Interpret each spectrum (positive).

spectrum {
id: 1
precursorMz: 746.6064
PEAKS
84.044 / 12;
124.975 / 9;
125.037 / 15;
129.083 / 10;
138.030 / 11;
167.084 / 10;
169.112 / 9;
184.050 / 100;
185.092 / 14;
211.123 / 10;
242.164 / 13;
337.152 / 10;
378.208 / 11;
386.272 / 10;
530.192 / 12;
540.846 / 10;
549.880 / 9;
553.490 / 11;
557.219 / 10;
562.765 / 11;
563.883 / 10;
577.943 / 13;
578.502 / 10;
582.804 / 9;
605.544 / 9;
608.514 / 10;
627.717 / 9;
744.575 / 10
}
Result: Best ion formula, uncertain: C42H85NO7P+. (p = 0.53). RT = 477 s.
Annotated peaks: 84.044 C4H6NO+; 125.037 C3H10O3P+; 167.084 C6H16O3P+; 185.092 C6H18O4P+

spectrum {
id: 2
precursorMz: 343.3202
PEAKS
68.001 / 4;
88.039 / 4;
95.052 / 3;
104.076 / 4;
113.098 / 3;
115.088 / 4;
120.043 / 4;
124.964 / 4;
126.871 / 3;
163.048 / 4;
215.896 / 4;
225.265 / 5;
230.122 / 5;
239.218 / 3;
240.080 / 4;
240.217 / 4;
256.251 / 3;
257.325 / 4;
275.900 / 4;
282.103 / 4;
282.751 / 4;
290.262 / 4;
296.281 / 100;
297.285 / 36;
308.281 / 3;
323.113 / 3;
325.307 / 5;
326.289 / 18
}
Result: Best ion formula, uncertain: C21H43O3+. Much of the strong signal is not assigned to this ion. RT = 320 s

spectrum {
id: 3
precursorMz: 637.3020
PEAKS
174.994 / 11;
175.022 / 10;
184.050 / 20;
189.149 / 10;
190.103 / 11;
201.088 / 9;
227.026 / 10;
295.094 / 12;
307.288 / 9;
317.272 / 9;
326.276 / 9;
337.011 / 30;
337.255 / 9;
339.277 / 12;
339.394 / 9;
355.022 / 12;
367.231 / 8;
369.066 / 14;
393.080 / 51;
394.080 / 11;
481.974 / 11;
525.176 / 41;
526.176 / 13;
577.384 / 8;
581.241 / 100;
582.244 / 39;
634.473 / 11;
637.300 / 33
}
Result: Mass differences fit C4H8 to 581.241. RT = 401 s

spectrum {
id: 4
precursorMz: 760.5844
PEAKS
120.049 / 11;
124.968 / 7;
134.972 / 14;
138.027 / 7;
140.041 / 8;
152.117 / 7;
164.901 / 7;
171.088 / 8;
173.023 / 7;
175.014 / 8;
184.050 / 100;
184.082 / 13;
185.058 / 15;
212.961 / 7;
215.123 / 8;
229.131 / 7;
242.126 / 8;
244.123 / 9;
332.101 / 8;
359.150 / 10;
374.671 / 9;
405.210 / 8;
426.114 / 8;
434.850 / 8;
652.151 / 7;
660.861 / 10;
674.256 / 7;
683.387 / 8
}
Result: Best ion formula, uncertain: C42H83NO8P+. This scan alone may not settle the call. (p = 0.77). RT = 283 s.
Annotated peaks: 175.014 C6H8O4P+; 185.058 C5H14O5P+

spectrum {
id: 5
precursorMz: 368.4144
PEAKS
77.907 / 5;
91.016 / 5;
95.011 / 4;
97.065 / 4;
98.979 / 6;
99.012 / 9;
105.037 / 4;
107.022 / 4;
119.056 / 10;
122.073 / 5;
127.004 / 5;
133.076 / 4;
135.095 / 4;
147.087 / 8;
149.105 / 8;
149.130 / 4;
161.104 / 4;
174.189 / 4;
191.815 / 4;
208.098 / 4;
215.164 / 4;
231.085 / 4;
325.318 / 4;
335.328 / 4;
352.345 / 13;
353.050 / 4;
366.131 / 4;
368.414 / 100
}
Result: Fragments with one fitting formula: 133.076 C8H9N2+, 97.065 C6H9O+. RT = 448 s

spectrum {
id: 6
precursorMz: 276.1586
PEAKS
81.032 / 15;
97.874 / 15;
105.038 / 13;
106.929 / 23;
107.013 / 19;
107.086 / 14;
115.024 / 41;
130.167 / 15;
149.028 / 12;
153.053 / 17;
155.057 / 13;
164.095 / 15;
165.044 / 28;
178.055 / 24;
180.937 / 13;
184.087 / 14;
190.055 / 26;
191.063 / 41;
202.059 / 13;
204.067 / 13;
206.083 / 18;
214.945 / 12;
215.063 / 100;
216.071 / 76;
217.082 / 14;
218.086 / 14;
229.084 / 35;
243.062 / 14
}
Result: Best ion formula, uncertain: C16H22NO3+. Much of the strong signal is not assigned to this ion. RT = 250 s

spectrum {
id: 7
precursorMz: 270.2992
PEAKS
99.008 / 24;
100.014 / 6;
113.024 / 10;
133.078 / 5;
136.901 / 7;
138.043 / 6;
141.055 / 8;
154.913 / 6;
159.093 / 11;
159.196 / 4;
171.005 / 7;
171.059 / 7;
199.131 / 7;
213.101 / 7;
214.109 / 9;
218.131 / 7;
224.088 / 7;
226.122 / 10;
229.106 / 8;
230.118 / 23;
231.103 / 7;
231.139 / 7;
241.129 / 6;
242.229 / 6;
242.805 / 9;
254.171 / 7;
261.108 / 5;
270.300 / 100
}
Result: Not annotated. RT = 370 s

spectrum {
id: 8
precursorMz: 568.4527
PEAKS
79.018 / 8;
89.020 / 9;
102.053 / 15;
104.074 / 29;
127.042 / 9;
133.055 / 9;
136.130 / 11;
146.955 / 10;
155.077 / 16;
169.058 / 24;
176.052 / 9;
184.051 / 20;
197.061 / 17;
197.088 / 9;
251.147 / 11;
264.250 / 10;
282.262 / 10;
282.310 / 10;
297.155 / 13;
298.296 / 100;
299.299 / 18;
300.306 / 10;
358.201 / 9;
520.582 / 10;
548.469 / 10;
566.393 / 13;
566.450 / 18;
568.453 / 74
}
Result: Fragments with one fitting formula: 79.018 C5H3O+. RT = 393 s

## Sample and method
Source: Homo sapiens
Mass spectrometer: maXis
Preparation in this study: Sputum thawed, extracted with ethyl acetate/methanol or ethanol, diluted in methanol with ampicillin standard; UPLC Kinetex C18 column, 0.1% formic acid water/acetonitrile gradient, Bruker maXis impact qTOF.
Sample metadata: material: sputum; method: C18 reversed-phase, positive ESI, maXis qTOF
Title: Cross Sectional CF Sputum Samples
Accession: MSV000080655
